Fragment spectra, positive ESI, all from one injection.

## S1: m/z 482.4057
85.1013=2  89.0599=100  133.0861=66  177.1124=19
195.1230=4 [C8H19O5+]  239.1496=5 [C10H23O6+]  283.1756=67 [C12H27O7+]
Call: Likely formula C25H52O7 ([M+NH4]+, ion C25H56NO7+). Retention time: 11.1 min.
Possible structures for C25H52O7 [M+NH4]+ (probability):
CCCCCCCCCCCCCOCCOCCOCCOCCOCCOCCO (0.27)
CCCCCCCCCCCC(C)OCCOCCOCCOCCOCCOCCO (in silico) (0.08)
something else (0.65)

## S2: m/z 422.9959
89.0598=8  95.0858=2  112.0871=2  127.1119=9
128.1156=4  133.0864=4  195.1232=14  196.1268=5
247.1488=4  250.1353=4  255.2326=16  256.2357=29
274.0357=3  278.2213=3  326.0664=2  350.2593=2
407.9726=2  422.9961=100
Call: Fragments with one fitting formula: 133.0864 C6H13O3+, 127.1119 C8H15O+, 112.0871 C5H10N3+, 95.0858 C7H11+, 89.0598 C4H9O2+. Commonly read as 133.0864 (polyethylene glycol unit), 89.0598 (polyethylene glycol unit), though other structures fit. No formula scored well. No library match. Retention time: 11.2 min.

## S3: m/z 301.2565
77.0060=7 [C2H5OS+]  81.0702=4 [C6H9+]  83.0858=14 [C6H11+]  85.1015=6 [C6H13+]
87.0265=3 [C4H7S+]  91.0215=4 [C3H7OS+]  95.0857=3 [C7H11+]  97.1013=12 [C7H13+]
101.0421=2 [C5H9S+]  105.0371=6 [C4H9OS+]  109.1014=2 [C8H13+]  111.1171=6 [C8H15+]
119.0527=3 [C5H11OS+]  133.0685=2 [C6H13OS+]  147.0839=2 [C7H15OS+]  161.0999=3 [C8H17OS+]
175.1154=4 [C9H19OS+]  301.2567=100 [precursor]
Call: Likely formula C18H36OS ([M+H]+, ion C18H37OS+). Retention time: 11.2 min.

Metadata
Source given for the study: environmental samples
Mass spectrometer: Q Exactive
Preparation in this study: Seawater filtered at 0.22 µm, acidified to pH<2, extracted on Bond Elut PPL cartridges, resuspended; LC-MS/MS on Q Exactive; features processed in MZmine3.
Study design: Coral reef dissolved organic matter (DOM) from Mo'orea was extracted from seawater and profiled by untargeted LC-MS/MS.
Material: seawater DOM (PPL extract)
Setting: coral reef, Mo'orea
Method: Q Exactive LC-MS/MS, PPL extract
Study: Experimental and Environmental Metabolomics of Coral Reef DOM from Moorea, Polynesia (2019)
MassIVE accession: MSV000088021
